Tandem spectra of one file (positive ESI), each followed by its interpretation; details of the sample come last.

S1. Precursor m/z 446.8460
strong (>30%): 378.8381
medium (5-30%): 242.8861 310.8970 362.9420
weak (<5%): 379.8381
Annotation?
Likely inorganic or metal-containing ion. Elutes at 92 s.

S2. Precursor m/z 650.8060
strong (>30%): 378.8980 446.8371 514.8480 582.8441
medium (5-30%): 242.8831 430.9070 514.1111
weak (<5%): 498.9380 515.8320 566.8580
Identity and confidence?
Likely inorganic or metal-containing ion. Elutes at 93 s.

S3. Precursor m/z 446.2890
strong (>30%): 353.2521 410.3050 428.2810 [C26H38NO4+ (H2O lost)]
medium (5-30%): 299.2001 [C20H27O2+] 335.2401 [C24H31O+] 336.2341 [C23H30NO+] 354.2401 371.2440 419.2170 429.2000
Best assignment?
Tentative composition C26H40NO5+. Elutes at 1064 s.
Ranked candidates for C26H41NO6 [M+H-H2O]+: 0.10 7-oxo-glycodeoxycholate, CC(CCC(=O)NCC(=O)O)C1CCC2C3C(=O)CC4CC(O)CCC4(C)C3CC(O)C12C; 0.90 none of these

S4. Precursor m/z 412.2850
strong (>30%): 337.2521 [C24H33O+ (C2H5NO2 lost)]
medium (5-30%): 319.2880 338.1790
weak (<5%): 158.0721 213.1801 227.1831 241.2451 295.2631 309.3200 394.2301
Best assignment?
Tentative composition C26H38NO3+. Elutes at 1180 s.

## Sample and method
Organism: Trichophyton erinacei
Mass spectrometer: Orbitrap Fusion
Strain: IMI 101051
Medium: Sabouraud dextrose broth
Extract: HP-20 resin, acetone eluate
Material: culture broth extract
Title: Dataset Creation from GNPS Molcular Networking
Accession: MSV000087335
